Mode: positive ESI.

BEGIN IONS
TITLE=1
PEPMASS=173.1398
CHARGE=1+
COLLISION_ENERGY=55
60.0453 4 C2H6NO+
72.0450 9 C3H6NO+
72.0815 27 C4H10N+
97.0767 4
113.1077 26 C6H13N2+ (loss of CH4N2O)
114.0917 100 C6H12NO+ (loss of CH5N3)
115.0870 5 C5H11N2O+ (loss of C2H6N2)
156.1130 11 C7H14N3O+ (loss of NH3)
173.1399 6 precursor
END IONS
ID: Likely Acetylagmatine, CC(=O)NCCCCNC(=N)N (C7H16N4O, [M+H]+). Class: Carboxylic acids and derivatives. RT 56 s.
Possible structures for C7H16N4O [M+H]+ (probability): Acetylagmatine, CC(=O)NCCCCNC(=N)N 0.80; not listed 0.20

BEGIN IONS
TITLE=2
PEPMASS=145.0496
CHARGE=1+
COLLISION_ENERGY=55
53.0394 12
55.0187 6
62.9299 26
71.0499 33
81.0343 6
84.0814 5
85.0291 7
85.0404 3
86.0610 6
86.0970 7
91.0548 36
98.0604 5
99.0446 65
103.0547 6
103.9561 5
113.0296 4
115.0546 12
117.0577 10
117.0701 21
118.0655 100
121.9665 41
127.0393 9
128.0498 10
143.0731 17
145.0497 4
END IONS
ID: Ion formula probably C6H9O4+. This spectrum alone may not be enough to confirm it. RT 67 s.

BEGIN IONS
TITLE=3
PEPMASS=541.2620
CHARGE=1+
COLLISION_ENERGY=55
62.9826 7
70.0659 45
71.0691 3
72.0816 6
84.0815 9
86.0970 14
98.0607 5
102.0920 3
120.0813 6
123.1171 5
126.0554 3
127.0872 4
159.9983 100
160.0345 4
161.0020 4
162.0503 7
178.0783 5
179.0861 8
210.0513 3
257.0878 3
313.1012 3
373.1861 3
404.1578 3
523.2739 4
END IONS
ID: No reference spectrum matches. Formula: undetermined. Fragments with one fitting formula: 120.0813 C8H10N+, 98.0607 C5H8NO+, 86.0970 C5H12N+, 84.0815 C5H10N+, 72.0816 C4H10N+, 70.0659 C4H8N+. RT 68 s.

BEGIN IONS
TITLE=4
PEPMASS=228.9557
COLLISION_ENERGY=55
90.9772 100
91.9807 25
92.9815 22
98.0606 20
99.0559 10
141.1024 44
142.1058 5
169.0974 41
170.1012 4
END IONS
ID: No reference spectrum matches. Formula: undetermined. RT 52 s.

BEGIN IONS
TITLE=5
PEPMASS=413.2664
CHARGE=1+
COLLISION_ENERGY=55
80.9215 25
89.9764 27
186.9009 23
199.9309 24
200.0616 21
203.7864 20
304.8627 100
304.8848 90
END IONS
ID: Ion formula probably C24H38NaO4+. Another ion of the same compound would help confirm this. Some main peaks are unassigned, so the spectrum may be mixed. RT 51 s.

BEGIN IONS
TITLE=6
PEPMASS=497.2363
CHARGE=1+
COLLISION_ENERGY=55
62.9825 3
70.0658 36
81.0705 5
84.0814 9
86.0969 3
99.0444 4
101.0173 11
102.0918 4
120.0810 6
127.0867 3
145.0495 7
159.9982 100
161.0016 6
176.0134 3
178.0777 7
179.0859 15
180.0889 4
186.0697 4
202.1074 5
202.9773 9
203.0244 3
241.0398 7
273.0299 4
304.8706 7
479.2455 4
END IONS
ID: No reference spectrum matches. Formula: undetermined. Fragments with one fitting formula: 120.0810 C8H10N+, 84.0814 C5H10N+, 70.0658 C4H8N+. RT 66 s.

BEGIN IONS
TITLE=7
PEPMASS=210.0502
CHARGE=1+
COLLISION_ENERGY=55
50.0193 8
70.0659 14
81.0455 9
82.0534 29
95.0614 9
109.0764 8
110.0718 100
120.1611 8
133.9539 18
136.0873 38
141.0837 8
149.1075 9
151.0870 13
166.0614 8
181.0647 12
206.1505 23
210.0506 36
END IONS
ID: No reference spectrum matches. Formula: undetermined. Fragments with one fitting formula: 166.0614 C7H8N3O2+, 110.0718 C5H8N3+, 81.0455 C4H5N2+. RT 59 s.

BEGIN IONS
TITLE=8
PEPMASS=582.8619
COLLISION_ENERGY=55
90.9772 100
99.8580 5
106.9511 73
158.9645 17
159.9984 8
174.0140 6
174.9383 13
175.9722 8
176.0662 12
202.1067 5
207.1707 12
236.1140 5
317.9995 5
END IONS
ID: Reads as inorganic or metal-containing ion. RT 57 s.

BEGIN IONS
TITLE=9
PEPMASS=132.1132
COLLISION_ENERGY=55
55.0551 87 C4H7+ (loss of CH7N3O)
59.9094 5
60.0564 56
60.0816 29 C3H10N+ (loss of C2H4N2O)
72.0815 18 C4H10N+ (loss of CH4N2O)
73.0291 100
73.0655 88 C4H9O+ (loss of CH5N3)
86.0970 28
87.0268 5
88.9714 5
90.0556 7
90.0919 30 C4H12NO+ (loss of CH2N2)
103.9450 5
123.0751 5
129.0566 5
132.1133 63 precursor
END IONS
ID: Composition C5H14N3O+; not identified further. RT 57 s.

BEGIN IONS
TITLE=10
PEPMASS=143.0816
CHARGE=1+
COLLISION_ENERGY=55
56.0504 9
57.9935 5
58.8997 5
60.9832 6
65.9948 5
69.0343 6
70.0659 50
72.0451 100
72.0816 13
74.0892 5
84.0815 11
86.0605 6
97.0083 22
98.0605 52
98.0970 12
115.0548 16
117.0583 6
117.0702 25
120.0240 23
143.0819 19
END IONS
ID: Possibly a dimer of the ion at 72.0451. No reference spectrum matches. Tentative formulas, best first: C6H11N2O2+, score 0.42. Neutral losses: CH3NO to 98.0605. Fragments with one fitting formula: 98.0605 C5H8NO+, 86.0605 C4H8NO+, 84.0815 C5H10N+, 72.0816 C4H10N+, 72.0451 C3H6NO+, 70.0659 C4H8N+, 69.0343 C4H5O+. RT 67 s.

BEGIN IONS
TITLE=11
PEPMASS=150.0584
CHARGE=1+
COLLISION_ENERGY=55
56.0503 100 C3H6N+ (loss of C2H6O2S)
61.0115 82 C2H5S+ (loss of C3H7NO2)
62.9826 8
65.0393 4
74.0244 10 C2H4NO2+ (loss of C3H8S)
74.0608 9 C3H8NO+ (loss of C2H4OS)
79.0549 20
84.0449 3
85.0289 4
87.0269 18 C4H7S+ (loss of CH5NO2)
93.0704 7
95.0496 3
102.0554 20 C4H8NO2+ (loss of CH4S)
103.0547 30
104.0533 36 C4H10NS+ (loss of CH2O2)
107.0496 7
121.0287 6
133.0320 28 C5H9O2S+ (loss of NH3)
END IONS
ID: [M+H]+ of C5H11NO2S; probably Methionine, CSCCC(N)C(=O)O or a near isomer. Class: Carboxylic acids and derivatives. RT 62 s.
Possible structures for C5H11NO2S [M+H]+ (probability): Methionine, CSCCC(N)C(=O)O 0.45; not listed 0.55

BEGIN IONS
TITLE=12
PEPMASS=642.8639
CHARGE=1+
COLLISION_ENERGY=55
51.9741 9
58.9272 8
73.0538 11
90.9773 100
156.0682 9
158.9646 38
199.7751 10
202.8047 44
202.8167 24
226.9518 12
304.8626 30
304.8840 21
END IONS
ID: Reads as inorganic or metal-containing ion. RT 52 s.

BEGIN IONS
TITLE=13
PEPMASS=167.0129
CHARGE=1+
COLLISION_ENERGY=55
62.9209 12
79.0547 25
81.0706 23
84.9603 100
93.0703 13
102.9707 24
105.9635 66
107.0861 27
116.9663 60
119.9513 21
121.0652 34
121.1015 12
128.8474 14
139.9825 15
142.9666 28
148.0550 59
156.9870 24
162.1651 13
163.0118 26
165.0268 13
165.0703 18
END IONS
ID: Reads as inorganic or metal-containing ion. RT 46 s.

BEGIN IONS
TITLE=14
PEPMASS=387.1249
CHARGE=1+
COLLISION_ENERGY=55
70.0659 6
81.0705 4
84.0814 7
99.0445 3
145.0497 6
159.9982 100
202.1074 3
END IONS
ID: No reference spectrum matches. Formula: undetermined. Fragments with one fitting formula: 84.0814 C5H10N+, 70.0659 C4H8N+. RT 64 s.

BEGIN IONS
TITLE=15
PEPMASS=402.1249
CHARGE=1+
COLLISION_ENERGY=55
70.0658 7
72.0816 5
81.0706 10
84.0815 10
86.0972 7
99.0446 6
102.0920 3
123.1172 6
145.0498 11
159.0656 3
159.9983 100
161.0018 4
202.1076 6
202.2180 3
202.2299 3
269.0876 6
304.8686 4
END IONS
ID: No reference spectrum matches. Tentative formulas, best first: C14H28NO8S2+, score 0.10. Fragments with one fitting formula: 123.1172 C9H15+, 99.0446 C5H7O2+, 86.0972 C5H12N+, 84.0815 C5H10N+, 81.0706 C6H9+, 70.0658 C4H8N+. RT 68 s.

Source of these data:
Source: Bacteroides fragilis
Instrument: Thermo Q-Exactive HF
Treatment: 13C-labelled inulin tracer
Strain: ATCC 25285
Material: microbial cells
Method: Fmoc-derivatization-LC-HRMS
Time: 24 h
Study: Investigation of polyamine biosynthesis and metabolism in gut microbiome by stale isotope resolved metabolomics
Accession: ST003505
